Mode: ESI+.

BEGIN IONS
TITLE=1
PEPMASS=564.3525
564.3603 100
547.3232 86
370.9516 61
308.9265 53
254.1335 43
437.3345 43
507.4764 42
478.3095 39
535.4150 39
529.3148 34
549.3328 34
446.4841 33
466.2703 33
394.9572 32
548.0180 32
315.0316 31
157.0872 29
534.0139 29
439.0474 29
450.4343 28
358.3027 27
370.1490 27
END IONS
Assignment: Tentative composition C24H54NO13+. A better scan would help confirm this. Some main peaks are unassigned, so the spectrum may be mixed. tR 2.9 min.

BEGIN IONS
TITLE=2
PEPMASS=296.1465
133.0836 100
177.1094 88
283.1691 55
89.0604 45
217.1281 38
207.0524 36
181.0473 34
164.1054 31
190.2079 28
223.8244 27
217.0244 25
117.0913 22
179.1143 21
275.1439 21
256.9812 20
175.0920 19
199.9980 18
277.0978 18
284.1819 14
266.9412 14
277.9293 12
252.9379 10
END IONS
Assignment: Neutral losses: C5H8O4 to 164.1054. Low-mass fragments fit 89.0604 C4H9O2+. No confident formula. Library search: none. tR 2.9 min.

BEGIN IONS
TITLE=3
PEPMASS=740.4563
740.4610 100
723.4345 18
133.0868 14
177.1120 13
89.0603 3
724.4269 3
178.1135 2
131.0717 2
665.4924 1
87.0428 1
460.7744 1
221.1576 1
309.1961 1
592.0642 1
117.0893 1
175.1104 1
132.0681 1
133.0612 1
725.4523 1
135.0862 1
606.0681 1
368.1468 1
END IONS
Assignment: Likely HO-PEG16-OH, OCCOCCOCCOCCOCCOCCOCCOCCOCCOCCOCCOCCOCCOCCOCCOCCO (C32H66O17, [M+NH4]+). A better scan would help confirm this. tR 3.2 min.
Ranked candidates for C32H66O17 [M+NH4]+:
- 76% HO-PEG16-OH, OCCOCCOCCOCCOCCOCCOCCOCCOCCOCCOCCOCCOCCOCCOCCOCCO
- 24% something else
Peak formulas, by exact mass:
- m/z 740.4610 C32H70NO17+ precursor
- m/z 724.4269 C31H66NO17+ (loss of CH4)
- m/z 723.4345 C32H67O17+ (loss of NH3)
- m/z 177.1120 C8H17O4+ from *CCOCCOCCOCCO
- m/z 175.1104 C12H15O+
- m/z 133.0868 C6H13O3+ from *CCOCCOCCO
- m/z 131.0717 C6H11O3+
- m/z 117.0893 C6H13O2+
- m/z 89.0603 C4H9O2+ from *CCOCCO
- m/z 87.0428 C4H7O2+

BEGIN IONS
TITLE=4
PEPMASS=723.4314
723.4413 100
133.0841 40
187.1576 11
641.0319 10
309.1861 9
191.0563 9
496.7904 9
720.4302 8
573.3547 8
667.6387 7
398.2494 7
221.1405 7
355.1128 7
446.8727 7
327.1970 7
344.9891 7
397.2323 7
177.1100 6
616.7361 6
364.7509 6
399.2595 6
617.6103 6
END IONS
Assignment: Tentative composition C32H67O17+. A better scan would help confirm this. tR 3.2 min.

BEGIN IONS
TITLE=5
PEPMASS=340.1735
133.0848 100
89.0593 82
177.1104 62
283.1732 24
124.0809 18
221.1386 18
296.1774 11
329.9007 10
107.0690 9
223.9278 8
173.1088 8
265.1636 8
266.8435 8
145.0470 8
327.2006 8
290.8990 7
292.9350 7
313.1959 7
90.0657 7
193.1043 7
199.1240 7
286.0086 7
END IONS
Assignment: Low-mass fragments fit 107.0690 C4H11O3+, 89.0593 C4H9O2+. No confident formula. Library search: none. tR 3.1 min.

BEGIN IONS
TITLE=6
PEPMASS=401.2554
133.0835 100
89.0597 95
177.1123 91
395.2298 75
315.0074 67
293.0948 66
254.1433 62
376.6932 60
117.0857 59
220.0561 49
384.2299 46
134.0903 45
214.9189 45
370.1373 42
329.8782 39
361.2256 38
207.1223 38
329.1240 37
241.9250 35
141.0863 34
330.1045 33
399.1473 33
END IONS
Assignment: Neutral losses: NH3 to 384.2299. Low-mass fragments fit 89.0597 C4H9O2+. No confident formula. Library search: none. tR 3.2 min.

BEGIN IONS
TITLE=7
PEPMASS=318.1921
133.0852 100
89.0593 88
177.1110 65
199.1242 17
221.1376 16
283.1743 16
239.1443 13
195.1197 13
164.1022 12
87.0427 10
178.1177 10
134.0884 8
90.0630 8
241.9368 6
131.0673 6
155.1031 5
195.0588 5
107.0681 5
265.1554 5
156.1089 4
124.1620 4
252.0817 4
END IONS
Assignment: Low-mass fragments fit 89.0593 C4H9O2+, 87.0427 C4H7O2+. No confident formula. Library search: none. tR 3.0 min.

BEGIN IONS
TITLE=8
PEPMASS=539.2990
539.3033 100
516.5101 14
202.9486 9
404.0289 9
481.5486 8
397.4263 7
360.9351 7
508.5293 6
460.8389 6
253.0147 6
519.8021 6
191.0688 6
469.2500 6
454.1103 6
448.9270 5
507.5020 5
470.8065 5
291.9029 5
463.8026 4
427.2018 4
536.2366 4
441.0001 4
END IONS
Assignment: Tentative composition C23H48NaO12+. Another ion of the same compound would help confirm this. tR 3.1 min.

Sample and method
Source: Homo sapiens
Mass spectrometer: maXis
Preparation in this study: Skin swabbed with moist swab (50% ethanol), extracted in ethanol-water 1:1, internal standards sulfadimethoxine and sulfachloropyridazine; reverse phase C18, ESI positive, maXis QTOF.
Run details: extract: ethanol-water 1:1; method: C18 reverse phase, ESI positive, maXis; material: facial skin swab; clinical group: healthy
Dataset: Shiseido skin samples
